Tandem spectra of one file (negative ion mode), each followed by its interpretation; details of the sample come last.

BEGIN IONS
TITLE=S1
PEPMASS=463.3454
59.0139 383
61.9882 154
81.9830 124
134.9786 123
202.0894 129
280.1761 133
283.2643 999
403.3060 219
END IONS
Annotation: Tentative formulas, best first: C25H51O5S- 0.19. The spectrum may be mixed. RT = 23.1 min CE 30.

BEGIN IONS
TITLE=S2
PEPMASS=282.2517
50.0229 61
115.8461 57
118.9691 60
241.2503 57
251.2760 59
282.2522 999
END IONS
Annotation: Ion formula probably C18H33O2-. The selected precursor is its M+1 isotope peak. RT = 23.1 min CE 30.

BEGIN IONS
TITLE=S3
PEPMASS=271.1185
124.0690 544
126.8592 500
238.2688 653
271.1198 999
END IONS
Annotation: Ion formula probably C13H19O6-. This scan alone may not settle the call. The spectrum may be mixed. RT = 23.1 min CE 30.

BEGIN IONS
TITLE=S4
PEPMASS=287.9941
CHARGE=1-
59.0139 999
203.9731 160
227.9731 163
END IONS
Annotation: Mass differences fit C2H4O2 to 227.9731. Tentative formulas, best first: C8H8N3O5P2- 0.68. If right, neutral C8H9N3O5P2, [M-H]-. If C8H8N3O5P2-: main product ions: 227.9731 C6H4N3O3P2-, 203.9731 C4H4N3O3P2-, 59.0139 C2H3O2-. RT = 23.1 min CE 30.

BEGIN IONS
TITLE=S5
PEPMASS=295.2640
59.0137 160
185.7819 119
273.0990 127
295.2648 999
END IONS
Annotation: Ion formula probably C19H35O2-. This scan alone may not settle the call. The spectrum may be mixed. RT = 23.1 min CE 30.

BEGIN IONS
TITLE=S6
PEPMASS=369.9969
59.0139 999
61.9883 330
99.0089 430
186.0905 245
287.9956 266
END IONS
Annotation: Not annotated. The spectrum may be mixed. RT = 23.1 min CE 30.

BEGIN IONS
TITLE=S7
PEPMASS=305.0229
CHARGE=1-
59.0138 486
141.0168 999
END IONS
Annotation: Likely salt cluster ion: C8H12O8Na3-. Confidence 0.97. RT = 23.1 min CE 30.

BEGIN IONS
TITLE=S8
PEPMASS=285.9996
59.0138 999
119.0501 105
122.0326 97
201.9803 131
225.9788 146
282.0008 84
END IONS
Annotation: Mass differences fit C2H4O2 to 225.9788. Tentative formulas, best first: C5H10N3O7P2- 0.14; C6H10ClN3O6P- 0.13. RT = 23.1 min CE 30.

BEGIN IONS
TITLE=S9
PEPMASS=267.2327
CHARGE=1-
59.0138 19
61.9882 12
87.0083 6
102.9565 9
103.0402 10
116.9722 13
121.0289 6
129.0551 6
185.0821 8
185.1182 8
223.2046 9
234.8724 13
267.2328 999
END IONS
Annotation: Ion formula probably C17H31O2-. RT = 23.1 min CE 30.

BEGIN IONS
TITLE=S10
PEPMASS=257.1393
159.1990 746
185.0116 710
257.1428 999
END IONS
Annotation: Ion formula probably C13H21O5-. This scan alone may not settle the call. The spectrum may be mixed. RT = 23.1 min CE 30.

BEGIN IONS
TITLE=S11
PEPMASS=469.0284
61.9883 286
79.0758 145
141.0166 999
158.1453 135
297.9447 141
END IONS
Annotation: Likely salt cluster ion: C12H18O12Na5-. This scan alone may not settle the call. Confidence 0.90. RT = 23.1 min CE 30.

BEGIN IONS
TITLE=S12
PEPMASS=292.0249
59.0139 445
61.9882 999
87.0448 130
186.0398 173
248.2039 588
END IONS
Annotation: Unknown. The spectrum may be mixed. RT = 23.1 min CE 30.

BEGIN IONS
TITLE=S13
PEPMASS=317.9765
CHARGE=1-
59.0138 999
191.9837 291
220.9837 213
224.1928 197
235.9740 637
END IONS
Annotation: Likely salt cluster ion: C6H11NO8PNaK-. This scan alone may not settle the call. Confidence 0.93. RT = 23.2 min CE 30.

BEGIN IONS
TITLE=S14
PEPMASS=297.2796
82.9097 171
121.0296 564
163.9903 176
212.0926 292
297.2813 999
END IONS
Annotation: Ion formula probably C19H37O2-. The spectrum may be mixed. RT = 23.2 min CE 30.

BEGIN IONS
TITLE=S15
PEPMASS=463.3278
59.0139 279 C2H3O2-
217.0033 145
262.8943 122
281.7352 139
283.2639 999 C18H35O2-
340.7994 130
403.3082 138
424.9643 146
END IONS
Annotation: Ion formula probably C24H47O8-. This ion alone may not settle the call. Confidence 0.84. The spectrum may be mixed. RT = 23.2 min CE 30.

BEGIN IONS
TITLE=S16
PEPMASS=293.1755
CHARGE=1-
61.9883 193
185.8269 132
193.1594 999 C13H21O-
249.1873 518
259.8163 125
293.1769 592 precursor
END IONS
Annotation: Ion formula C17H25O4-; adduct and structure open. This scan alone may not settle the call. Confidence 0.98. RT = 23.2 min CE 30.

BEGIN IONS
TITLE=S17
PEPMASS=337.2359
59.0138 141 C2H3O2-
62.9197 108
206.1847 109
255.2322 999 C16H31O2- (loss of C2H3NaO2)
322.2170 126
END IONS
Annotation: Ion formula probably C18H34NaO4-. This ion alone may not settle the call. Confidence 0.86. RT = 23.2 min CE 30.

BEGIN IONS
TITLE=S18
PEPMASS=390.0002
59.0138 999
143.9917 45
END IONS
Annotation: Likely salt cluster ion: C8H12NO11Na4-. Confidence 0.97. The spectrum may be mixed. RT = 23.2 min CE 30.

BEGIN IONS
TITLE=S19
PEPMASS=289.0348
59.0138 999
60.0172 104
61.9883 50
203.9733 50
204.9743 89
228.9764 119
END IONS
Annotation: Tentative formulas, best first: C14H9O7- 0.60. If right, neutral C14H10O7, [M-H]-. The spectrum may be mixed. RT = 23.2 min CE 30.

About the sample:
Organism: Caenorhabditis elegans
Mass spectrometer: Thermo Orbitrap ID-X Tribrid
Genotype: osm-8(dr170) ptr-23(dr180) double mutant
Medium: NGM plates with OP50, 51 mM NaCl
Material: whole worms (day 1 adults)
Method: negative mode lipidomics, C18
Time: day 1 adult
This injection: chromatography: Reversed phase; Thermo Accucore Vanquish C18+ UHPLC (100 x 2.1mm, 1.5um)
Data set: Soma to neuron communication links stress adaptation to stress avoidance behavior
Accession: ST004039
